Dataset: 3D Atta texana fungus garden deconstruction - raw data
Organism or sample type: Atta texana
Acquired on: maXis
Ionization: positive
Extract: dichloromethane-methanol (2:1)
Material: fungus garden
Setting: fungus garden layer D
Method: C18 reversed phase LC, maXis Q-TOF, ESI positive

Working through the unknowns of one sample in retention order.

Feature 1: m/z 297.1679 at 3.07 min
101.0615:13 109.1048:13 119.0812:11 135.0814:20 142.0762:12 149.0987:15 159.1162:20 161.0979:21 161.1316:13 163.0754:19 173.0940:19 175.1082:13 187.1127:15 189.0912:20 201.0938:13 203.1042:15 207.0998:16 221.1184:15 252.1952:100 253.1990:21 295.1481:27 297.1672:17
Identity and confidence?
Ion formula probably C16H25O5+. This scan alone may not settle the call. Much of the strong signal is not assigned to this ion.

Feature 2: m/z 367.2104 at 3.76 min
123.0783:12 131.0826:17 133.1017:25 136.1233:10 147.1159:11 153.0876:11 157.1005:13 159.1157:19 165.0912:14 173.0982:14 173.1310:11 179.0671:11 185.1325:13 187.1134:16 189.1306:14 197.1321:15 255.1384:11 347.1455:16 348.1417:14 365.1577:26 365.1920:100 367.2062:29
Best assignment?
Ion formula probably C20H31O6+. Much of the strong signal is not assigned to this ion.

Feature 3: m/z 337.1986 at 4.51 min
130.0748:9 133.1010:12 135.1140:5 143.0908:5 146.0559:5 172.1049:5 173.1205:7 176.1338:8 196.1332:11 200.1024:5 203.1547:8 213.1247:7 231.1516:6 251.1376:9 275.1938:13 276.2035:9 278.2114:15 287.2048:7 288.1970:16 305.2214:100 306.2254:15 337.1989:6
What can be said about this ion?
Ion formula probably C17H30NaO5+. This scan alone may not settle the call. Much of the strong signal is not assigned to this ion.

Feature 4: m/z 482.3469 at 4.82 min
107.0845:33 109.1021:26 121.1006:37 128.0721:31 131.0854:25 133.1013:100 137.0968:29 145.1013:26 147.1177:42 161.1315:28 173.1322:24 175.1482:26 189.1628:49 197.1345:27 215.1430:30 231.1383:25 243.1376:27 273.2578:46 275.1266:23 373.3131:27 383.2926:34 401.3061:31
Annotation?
Ranked ion formulas (unconfirmed): C27H48NO6+, score 0.63. Assuming C27H48NO6+: peaks explained: 401.3061 C26H41O3+, 383.2926 C26H39O2+, 273.2578 C20H33+, 243.1376 C16H19O2+, 231.1383 C15H19O2+, 215.1430 C15H19O+, 189.1628 C14H21+, 175.1482 C13H19+, 173.1322 C13H17+, 161.1315 C12H17+, 145.1013 C11H13+, 137.0968 C9H13O+, 133.1013 C10H13+, 131.0854 C10H11+, 121.1006 C9H13+, 107.0845 C8H11+. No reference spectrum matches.

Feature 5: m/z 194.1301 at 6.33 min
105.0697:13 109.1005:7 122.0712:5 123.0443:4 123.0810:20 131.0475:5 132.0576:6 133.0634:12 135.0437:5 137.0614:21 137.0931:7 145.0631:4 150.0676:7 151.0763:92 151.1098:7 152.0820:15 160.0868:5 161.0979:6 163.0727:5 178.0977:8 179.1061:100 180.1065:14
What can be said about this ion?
Low-mass fragments fit 123.0810 C8H11O+, 109.1005 C8H13+, 105.0697 C8H9+. Ranked ion formulas (unconfirmed): C8H21NO2P+, score 0.36. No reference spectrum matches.

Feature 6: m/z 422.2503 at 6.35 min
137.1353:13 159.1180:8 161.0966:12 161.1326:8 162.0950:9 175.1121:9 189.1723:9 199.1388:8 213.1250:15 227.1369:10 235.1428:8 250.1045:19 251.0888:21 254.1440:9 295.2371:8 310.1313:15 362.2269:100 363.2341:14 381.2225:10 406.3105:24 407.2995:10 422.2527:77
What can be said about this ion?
Ion formula probably C21H37NNaO6+. This scan alone may not settle the call.

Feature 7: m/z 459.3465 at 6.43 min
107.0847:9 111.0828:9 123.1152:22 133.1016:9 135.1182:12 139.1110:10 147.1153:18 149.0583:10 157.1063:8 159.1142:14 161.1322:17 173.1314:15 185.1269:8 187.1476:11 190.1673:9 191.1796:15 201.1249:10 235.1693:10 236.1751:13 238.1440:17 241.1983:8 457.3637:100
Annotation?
Ion formula probably C29H47O4+. Much of the strong signal is not assigned to this ion.

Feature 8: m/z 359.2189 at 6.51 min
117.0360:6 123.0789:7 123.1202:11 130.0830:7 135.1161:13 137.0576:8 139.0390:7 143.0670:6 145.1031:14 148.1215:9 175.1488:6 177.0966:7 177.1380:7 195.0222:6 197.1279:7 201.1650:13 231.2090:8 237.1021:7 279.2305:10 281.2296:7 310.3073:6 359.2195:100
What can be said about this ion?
Ion formula probably C20H32NaO4+.

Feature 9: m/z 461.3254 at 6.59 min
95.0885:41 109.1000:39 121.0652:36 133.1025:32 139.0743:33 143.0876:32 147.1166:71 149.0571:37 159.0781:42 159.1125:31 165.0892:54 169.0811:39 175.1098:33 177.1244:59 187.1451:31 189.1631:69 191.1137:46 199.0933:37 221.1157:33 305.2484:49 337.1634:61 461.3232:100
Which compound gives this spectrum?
The ion is C28H45O5+. Much of the strong signal is not assigned to this ion.

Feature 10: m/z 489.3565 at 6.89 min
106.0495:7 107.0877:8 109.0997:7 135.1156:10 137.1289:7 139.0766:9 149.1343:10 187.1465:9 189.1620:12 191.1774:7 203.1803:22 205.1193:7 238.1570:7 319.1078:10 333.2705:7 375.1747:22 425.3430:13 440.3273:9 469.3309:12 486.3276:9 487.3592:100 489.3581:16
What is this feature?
The ion is C30H49O5+. Much of the strong signal is not assigned to this ion.

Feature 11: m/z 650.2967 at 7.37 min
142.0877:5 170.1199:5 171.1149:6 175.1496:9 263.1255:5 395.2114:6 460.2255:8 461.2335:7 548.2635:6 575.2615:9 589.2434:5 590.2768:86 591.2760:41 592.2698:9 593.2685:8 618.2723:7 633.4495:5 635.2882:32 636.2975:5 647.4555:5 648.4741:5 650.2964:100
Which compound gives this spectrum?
Ion formula probably C37H40N5O6+.

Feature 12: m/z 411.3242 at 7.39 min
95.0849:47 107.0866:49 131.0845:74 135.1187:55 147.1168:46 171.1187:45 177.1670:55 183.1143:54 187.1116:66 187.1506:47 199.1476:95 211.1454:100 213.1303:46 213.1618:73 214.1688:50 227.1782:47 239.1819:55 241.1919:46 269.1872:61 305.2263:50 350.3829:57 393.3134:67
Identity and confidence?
Ion formula probably C28H43O2+. Much of the strong signal is not assigned to this ion.

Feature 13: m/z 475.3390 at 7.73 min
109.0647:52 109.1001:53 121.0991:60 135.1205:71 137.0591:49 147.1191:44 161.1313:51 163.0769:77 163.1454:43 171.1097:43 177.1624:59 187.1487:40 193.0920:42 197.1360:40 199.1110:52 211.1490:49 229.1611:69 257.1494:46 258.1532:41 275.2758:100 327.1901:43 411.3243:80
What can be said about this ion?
Ion formula probably C29H47O5+. This scan alone may not settle the call. Much of the strong signal is not assigned to this ion.

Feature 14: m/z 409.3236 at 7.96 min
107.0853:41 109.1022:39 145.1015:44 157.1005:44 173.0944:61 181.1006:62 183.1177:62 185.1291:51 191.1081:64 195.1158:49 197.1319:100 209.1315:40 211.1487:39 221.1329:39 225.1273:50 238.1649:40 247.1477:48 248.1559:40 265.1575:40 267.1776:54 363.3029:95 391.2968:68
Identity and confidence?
Low-mass fragments fit 157.1005 C12H13+, 145.1015 C11H13+, 107.0853 C8H11+. Formula: undetermined. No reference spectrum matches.

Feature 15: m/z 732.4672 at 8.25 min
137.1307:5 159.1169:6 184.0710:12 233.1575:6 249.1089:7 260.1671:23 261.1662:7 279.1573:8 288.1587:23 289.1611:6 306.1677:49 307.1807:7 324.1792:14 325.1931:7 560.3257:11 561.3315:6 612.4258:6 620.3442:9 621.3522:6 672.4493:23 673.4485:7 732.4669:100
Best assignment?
Low-mass fragments fit 159.1169 C12H15+. Formula: undetermined. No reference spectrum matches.
